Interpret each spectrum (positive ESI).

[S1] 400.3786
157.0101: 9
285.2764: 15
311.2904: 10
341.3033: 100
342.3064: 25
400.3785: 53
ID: Likely formula C24H50NO3 ([M]+, ion C24H50NO3+). Likely class: Organonitrogen compounds. tR 532 s.
Assigned peaks: 285.2764 C18H37O2+ | 341.3033 C21H41O3+ loss of C3H9N | 400.3785 C24H50NO3+ (precursor)
Possible structures for C24H50NO3 [M]+ (probability): (2-hydroxy-3-octadecanoyloxypropyl)-trimethylazanium, CCCCCCCCCCCCCCCCCC(=O)OCC(O)C[N+](C)(C)C (0.31) | not listed (0.69)

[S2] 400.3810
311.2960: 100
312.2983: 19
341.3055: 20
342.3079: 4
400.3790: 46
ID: Likely formula C24H50NO3 ([M]+, ion C24H50NO3+). tR 538 s.
Assigned peaks: 311.2960 C20H39O2+ loss of C4H11NO | 341.3055 C21H41O3+ loss of C3H9N | 400.3790 C24H50NO3+ (precursor)

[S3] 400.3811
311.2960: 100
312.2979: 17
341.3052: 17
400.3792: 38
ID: Likely formula C24H50NO3 ([M]+, ion C24H50NO3+). tR 540 s.
Assigned peaks: 311.2960 C20H39O2+ loss of C4H11NO | 341.3052 C21H41O3+ loss of C3H9N | 400.3792 C24H50NO3+ (precursor)

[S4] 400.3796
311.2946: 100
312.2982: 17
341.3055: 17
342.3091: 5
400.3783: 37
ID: Likely formula C24H50NO3 ([M]+, ion C24H50NO3+). tR 546 s.
Assigned peaks: 311.2946 C20H39O2+ loss of C4H11NO | 341.3055 C21H41O3+ loss of C3H9N | 400.3783 C24H50NO3+ (precursor)

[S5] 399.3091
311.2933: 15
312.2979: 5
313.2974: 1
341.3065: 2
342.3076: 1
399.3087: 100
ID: Tentatively 2-[2-[2-(2-tridecan-7-yloxyethoxy)ethoxy]ethoxy]ethanol, CCCCCCC(CCCCCC)OCCOCCOCCOCCO or a related isomer (C21H44O5, [M+Na]+). Likely class: Organooxygen compounds. Another ion of the same compound would help confirm this. tR 552 s.
Assigned peaks: 311.2933 C20H39O2+ loss of CH5NaO3 | 341.3065 C21H41O3+ loss of H3NaO2 | 399.3087 C21H44NaO5+ (precursor)

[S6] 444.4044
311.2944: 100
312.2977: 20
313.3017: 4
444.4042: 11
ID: Ion formula probably C26H54NO4+. tR 558 s.
Assigned peaks: 311.2944 C20H39O2+ | 444.4042 C26H54NO4+ (precursor)
Possible structures for C26H54NO4 [M]+ (probability): CCCCCCCCCCCCCCCCCC(=O)OCC[N+](C)(C)CCOCCO (in silico) (0.11) | not listed (0.89)

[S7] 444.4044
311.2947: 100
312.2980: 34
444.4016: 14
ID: Ion formula probably C26H54NO4+. tR 561 s.
Assigned peaks: 311.2947 C20H39O2+ | 444.4016 C26H54NO4+ (precursor)
Possible structures for C26H54NO4 [M]+ (probability): CCCCCCCCCCCCCCCCCC(=O)OCC[N+](C)(C)CCOCCO (in silico) (0.11) | not listed (0.89)

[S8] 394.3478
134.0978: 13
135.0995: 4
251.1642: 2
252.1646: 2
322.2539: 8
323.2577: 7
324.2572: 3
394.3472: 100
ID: Tentatively DODPA, CC(C)(C)CC(C)(C)c1ccc(Nc2ccc(C(C)(C)CC(C)(C)C)cc2)cc1 (C28H43N, [M+H]+). Likely class: Benzene and substituted derivatives. tR 719 s.
Assigned peaks: 134.0978 C9H12N+ | 322.2539 C23H32N+ loss of C5H12 | 394.3472 C28H44N+ (precursor)
Possible structures for C28H43N [M+H]+ (probability): DODPA, CC(C)(C)CC(C)(C)c1ccc(Nc2ccc(C(C)(C)CC(C)(C)C)cc2)cc1 (0.70) | CCCCCC(C)(C)c1ccc(Nc2ccc(C(C)(C)CCCCC)cc2)cc1 (0.12) | CCC(C)(C)C(C)(C)c1ccc(Nc2ccc(C(C)(C)C(C)(C)CC)cc2)cc1 (0.04) | not listed (0.14)

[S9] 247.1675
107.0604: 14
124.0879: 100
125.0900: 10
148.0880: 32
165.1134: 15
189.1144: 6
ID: Ion formula probably C12H19N6+. tR 853 s.
Assigned peaks: 107.0604 C6H7N2+ | 124.0879 C6H10N3+ | 148.0880 C8H10N3+ loss of C4H9N3 | 165.1134 C8H13N4+ loss of C4H6N2 | 189.1144 C10H13N4+ loss of C2H6N2

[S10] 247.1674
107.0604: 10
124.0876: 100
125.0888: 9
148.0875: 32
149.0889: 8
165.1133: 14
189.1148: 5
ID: Ion formula probably C12H19N6+. tR 856 s.
Assigned peaks: 107.0604 C6H7N2+ | 124.0876 C6H10N3+ | 148.0875 C8H10N3+ loss of C4H9N3 | 165.1133 C8H13N4+ loss of C4H6N2 | 189.1148 C10H13N4+ loss of C2H6N2

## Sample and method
Organism listed for the study: Homo sapiens
Acquired on: maXis
Sample: health: no asthma; material: child mattress dust
Title: Mattress Dust
